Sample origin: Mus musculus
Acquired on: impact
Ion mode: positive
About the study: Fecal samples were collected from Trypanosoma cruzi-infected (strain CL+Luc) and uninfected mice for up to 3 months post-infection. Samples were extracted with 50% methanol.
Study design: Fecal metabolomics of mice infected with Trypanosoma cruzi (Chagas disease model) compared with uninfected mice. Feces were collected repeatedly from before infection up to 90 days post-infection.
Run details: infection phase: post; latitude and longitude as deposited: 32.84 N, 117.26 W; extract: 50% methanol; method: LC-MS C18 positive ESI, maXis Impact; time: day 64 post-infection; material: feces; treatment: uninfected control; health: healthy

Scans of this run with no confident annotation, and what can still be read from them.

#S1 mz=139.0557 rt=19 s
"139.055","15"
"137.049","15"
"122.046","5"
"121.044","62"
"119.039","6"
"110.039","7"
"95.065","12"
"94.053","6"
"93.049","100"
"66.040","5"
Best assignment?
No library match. No formula scored well. Mass differences fit CO2 to 95.065, CH2O2 to 93.049.

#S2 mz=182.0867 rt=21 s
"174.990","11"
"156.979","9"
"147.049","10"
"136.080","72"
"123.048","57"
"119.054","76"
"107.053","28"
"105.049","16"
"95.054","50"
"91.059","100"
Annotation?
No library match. Ranked ion formulas (unconfirmed): C6H16NO3S+ 0.42. Mass differences fit H2O + NH3 to 147.049, C2H5NO2 to 107.053.

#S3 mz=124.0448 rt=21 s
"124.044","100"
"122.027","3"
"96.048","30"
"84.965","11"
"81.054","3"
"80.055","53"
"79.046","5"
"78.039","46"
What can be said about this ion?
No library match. No formula scored well. Mass differences fit CO2 to 80.055, CH2O2 to 78.039.

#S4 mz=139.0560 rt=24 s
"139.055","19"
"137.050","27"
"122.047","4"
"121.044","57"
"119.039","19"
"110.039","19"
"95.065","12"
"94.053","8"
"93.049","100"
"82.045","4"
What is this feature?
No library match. No formula scored well. Mass differences fit CO2 to 95.065, CH2O2 to 93.049.

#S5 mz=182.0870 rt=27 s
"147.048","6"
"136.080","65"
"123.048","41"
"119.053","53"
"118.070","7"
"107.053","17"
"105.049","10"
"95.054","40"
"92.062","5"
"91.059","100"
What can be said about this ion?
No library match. Ranked ion formulas (unconfirmed): C6H16NO3S+ 0.49.

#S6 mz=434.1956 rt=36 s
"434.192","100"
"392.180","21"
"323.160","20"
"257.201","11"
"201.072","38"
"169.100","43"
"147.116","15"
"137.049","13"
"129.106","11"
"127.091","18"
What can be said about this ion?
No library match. No formula scored well.

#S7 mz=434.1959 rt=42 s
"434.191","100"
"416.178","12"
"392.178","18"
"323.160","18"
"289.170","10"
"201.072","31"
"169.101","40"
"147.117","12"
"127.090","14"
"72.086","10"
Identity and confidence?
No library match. No formula scored well.

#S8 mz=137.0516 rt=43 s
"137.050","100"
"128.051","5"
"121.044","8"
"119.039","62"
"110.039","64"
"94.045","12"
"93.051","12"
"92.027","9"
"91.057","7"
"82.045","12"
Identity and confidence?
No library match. No formula scored well. Mass differences fit HNCO to 94.045.

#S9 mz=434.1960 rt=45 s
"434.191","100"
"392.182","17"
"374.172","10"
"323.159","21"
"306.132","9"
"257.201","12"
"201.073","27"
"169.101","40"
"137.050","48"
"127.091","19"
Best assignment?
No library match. No formula scored well.

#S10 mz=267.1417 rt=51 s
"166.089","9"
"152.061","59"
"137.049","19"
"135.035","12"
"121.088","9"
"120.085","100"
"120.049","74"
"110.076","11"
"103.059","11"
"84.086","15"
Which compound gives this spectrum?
Ion formula probably C18H19O2+. This spectrum alone may not be enough to confirm it. Much of the strong signal is not assigned to this ion.

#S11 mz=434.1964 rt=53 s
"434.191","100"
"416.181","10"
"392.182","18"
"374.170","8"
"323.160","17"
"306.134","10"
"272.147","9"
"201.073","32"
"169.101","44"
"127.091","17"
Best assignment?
Likely formula C17H31N5O4S2 ([M+H]+, ion C17H32N5O4S2+). Class: Carboxylic acids and derivatives.
Annotated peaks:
  169.101 = C13H13+
  306.134 = C12H24N3O2S2+
  323.160 = C12H27N4O2S2+
  374.170 = C15H28N5O2S2+ (loss of C2H4O2)
  392.182 = C15H30N5O3S2+ (loss of C2H2O)
  416.181 = C17H30N5O3S2+ (loss of H2O)
  434.191 = C17H32N5O4S2+ precursor

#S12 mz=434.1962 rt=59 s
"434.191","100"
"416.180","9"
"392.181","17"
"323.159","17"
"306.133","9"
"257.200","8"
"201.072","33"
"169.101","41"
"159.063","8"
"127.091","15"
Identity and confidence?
Likely formula C17H31N5O4S2 ([M+H]+, ion C17H32N5O4S2+). Class: Carboxylic acids and derivatives.
Annotated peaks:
  169.101 = C13H13+
  257.200 = C12H25N4O2+
  306.133 = C12H24N3O2S2+
  323.159 = C12H27N4O2S2+
  392.181 = C15H30N5O3S2+ (loss of C2H2O)
  416.180 = C17H30N5O3S2+ (loss of H2O)
  434.191 = C17H32N5O4S2+ precursor

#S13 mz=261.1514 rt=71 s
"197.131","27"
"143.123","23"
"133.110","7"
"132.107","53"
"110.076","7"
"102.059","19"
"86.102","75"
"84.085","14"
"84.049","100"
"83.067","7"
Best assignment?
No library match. No formula scored well. Mass differences fit C5H7NO3 to 132.107.

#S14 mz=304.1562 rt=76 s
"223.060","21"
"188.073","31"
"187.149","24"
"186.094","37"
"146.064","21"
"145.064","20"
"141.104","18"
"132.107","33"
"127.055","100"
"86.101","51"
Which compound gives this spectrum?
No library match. No formula scored well.

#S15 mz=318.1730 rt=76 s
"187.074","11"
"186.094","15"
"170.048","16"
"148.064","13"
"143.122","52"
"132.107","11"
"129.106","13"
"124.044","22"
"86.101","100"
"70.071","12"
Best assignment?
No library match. No formula scored well.

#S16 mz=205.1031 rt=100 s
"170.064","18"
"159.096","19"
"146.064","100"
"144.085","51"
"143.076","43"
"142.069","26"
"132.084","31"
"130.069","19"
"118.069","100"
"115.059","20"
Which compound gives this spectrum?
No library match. Ranked ion formulas (unconfirmed): C8H17N2O2S+ 0.57. If right, neutral C8H16N2O2S, [M+H]+. Assuming C8H17N2O2S+: fragments: 170.064 C8H12NOS+, 159.096 C7H15N2S+, 146.064 C6H12NOS+, 144.085 C7H14NS+, 142.069 C7H12NS+, 132.084 C6H14NS+, 130.069 C6H12NS+, 118.069 C5H12NS+, 115.059 C6H11S+.

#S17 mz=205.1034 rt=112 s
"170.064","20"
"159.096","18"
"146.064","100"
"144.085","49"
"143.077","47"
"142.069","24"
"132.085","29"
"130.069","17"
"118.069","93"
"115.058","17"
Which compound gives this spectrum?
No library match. Ranked ion formulas (unconfirmed): C8H17N2O2S+ 0.53. If right, neutral C8H16N2O2S, [M+H]+. Assuming C8H17N2O2S+: main product ions: 170.064 C8H12NOS+, 159.096 C7H15N2S+, 146.064 C6H12NOS+, 144.085 C7H14NS+, 142.069 C7H12NS+, 132.085 C6H14NS+, 130.069 C6H12NS+, 118.069 C5H12NS+, 115.058 C6H11S+.

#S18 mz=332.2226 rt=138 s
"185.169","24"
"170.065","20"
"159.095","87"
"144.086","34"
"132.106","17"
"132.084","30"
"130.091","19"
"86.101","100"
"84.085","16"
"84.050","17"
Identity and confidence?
Ion formula probably C15H30N3O5+. This scan alone may not settle the call. Much of the strong signal is not assigned to this ion.

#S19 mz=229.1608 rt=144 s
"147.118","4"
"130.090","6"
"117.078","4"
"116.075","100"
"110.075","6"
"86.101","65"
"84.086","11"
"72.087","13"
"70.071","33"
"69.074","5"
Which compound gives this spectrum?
Ion formula probably C16H21O+. Possibly formed in the source. Much of the strong signal is not assigned to this ion.

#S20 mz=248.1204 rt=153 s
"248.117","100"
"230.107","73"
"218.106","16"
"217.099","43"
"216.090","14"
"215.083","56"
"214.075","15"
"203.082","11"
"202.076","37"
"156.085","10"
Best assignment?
Reads as metal adduct ion.

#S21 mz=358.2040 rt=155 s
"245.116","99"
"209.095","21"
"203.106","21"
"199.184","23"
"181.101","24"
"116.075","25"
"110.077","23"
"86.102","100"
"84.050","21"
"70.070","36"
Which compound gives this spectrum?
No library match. No formula scored well.

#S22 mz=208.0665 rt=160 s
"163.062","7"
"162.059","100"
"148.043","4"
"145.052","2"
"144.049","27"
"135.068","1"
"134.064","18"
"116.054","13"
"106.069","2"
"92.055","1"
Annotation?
Likely formula C7H13NO4S ([M+H]+, ion C7H14NO4S+). Class: Carboxylic acids and derivatives.
Annotated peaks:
  116.054 = C5H10NS+ (loss of C2H4O4)
  134.064 = C5H12NOS+ (loss of C2H2O3)
  144.049 = C6H10NOS+ (loss of CH2O2 + H2O)
  148.043 = C5H10NO2S+ (loss of C2H4O2)
  162.059 = C6H12NO2S+ (loss of CH2O2)

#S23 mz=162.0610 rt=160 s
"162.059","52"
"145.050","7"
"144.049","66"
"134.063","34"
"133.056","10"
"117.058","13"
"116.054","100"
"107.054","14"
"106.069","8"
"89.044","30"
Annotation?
Likely formula C6H11NO2S ([M+H]+, ion C6H12NO2S+).
Annotated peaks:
  89.044 = C4H9S+ (loss of C2H3NO2)
  106.069 = C4H12NS+ (loss of C2O2)
  107.054 = C4H11OS+ (loss of C2HNO)
  116.054 = C5H10NS+ (loss of CH2O2)
  134.063 = C5H12NOS+ (loss of CO)
  144.049 = C6H10NOS+ (loss of H2O)
  162.059 = C6H12NO2S+ precursor

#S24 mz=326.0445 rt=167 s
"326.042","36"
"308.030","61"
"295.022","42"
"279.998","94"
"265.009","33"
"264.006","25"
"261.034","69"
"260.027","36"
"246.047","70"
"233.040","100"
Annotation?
Reads as metal adduct ion.

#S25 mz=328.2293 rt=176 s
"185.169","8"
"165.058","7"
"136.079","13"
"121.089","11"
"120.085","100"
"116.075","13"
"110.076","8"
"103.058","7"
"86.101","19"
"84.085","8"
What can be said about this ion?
Ion formula probably C21H30NO2+. This spectrum alone may not be enough to confirm it. Much of the strong signal is not assigned to this ion.

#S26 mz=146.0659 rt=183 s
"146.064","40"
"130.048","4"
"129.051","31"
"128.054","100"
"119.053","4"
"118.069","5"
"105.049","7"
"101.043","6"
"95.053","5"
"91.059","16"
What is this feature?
Likely formula C6H11NOS ([M+H]+, ion C6H12NOS+).
Annotated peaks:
  91.059 = C4H11S+ (loss of C2HNO)
  101.043 = C5H9S+ (loss of CH3NO)
  118.069 = C5H12NS+ (loss of CO)
  128.054 = C6H10NS+ (loss of H2O)
  146.064 = C6H12NOS+ precursor

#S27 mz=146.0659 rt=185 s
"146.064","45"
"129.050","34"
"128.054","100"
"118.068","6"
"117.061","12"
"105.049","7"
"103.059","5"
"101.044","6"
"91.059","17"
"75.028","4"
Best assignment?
Likely formula C6H11NOS ([M+H]+, ion C6H12NOS+).
Annotated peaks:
  91.059 = C4H11S+ (loss of C2HNO)
  103.059 = C5H11S+ (loss of HNCO)
  118.068 = C5H12NS+ (loss of CO)
  128.054 = C6H10NS+ (loss of H2O)
  146.064 = C6H12NOS+ precursor

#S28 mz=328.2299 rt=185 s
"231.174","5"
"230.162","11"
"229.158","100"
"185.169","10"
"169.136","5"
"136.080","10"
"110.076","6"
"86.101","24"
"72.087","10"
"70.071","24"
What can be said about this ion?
Ion formula probably C21H30NO2+. This spectrum alone may not be enough to confirm it.
Annotated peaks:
  229.158 = C16H21O+ (loss of C5H9NO)

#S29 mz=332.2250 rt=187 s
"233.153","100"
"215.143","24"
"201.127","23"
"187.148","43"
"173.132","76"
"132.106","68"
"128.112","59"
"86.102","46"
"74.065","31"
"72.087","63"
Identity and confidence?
Ion formula probably C20H30NO3+. This spectrum alone may not be enough to confirm it. Much of the strong signal is not assigned to this ion.

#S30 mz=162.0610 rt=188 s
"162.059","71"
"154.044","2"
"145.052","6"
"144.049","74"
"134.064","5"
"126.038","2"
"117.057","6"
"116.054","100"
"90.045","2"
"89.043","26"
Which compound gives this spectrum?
Likely formula C6H11NO2S ([M+H]+, ion C6H12NO2S+).
Annotated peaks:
  89.043 = C4H9S+ (loss of C2H3NO2)
  116.054 = C5H10NS+ (loss of CH2O2)
  134.064 = C5H12NOS+ (loss of CO)
  144.049 = C6H10NOS+ (loss of H2O)
  162.059 = C6H12NO2S+ precursor

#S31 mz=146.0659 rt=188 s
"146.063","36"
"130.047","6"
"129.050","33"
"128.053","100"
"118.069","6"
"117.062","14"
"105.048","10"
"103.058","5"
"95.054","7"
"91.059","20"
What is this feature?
Likely formula C6H11NOS ([M+H]+, ion C6H12NOS+).
Annotated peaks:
  91.059 = C4H11S+ (loss of C2HNO)
  103.058 = C5H11S+ (loss of HNCO)
  118.069 = C5H12NS+ (loss of CO)
  128.053 = C6H10NS+ (loss of H2O)
  146.063 = C6H12NOS+ precursor

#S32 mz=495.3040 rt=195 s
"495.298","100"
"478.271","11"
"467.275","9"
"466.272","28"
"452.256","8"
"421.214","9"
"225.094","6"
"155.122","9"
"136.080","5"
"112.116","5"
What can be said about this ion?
Likely formula C28H38N4O4 ([M+H]+, ion C28H39N4O4+). This scan alone may not settle the call.
Structure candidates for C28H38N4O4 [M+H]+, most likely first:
  0.11 O=C1CC2NCCCNCCCCN(CCCN1)C(=O)CCc1ccc(O)c(c1)Oc1ccc2cc1 (in silico)
  0.03 O=C1CC2NCCCNCCCCN(CCCN1)C(=O)C(Cc1ccc(O)cc1)c1cc2ccc1O (in silico)
  0.86 other
Annotated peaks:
  225.094 = C15H13O2+
  421.214 = C25H29N2O4+ (loss of C3H10N2)
  452.256 = C26H34N3O4+ (loss of C2H5N)
  466.272 = C27H36N3O4+ (loss of CH3N)
  478.271 = C28H36N3O4+ (loss of NH3)
  495.298 = C28H39N4O4+ precursor

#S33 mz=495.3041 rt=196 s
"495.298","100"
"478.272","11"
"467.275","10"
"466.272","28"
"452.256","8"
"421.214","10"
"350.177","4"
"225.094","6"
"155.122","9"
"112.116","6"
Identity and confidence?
Likely formula C28H38N4O4 ([M+H]+, ion C28H39N4O4+). This scan alone may not settle the call.
Structure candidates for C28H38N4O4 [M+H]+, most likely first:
  0.10 O=C1CC2NCCCNCCCCN(CCCN1)C(=O)CCc1ccc(O)c(c1)Oc1ccc2cc1 (in silico)
  0.90 other
Annotated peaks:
  225.094 = C15H13O2+
  350.177 = C22H24NO3+
  421.214 = C25H29N2O4+ (loss of C3H10N2)
  452.256 = C26H34N3O4+ (loss of C2H5N)
  466.272 = C27H36N3O4+ (loss of CH3N)
  478.272 = C28H36N3O4+ (loss of NH3)
  495.298 = C28H39N4O4+ precursor

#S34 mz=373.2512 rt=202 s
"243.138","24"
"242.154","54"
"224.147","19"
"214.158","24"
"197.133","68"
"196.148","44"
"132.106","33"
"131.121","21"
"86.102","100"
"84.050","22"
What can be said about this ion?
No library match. No formula scored well.
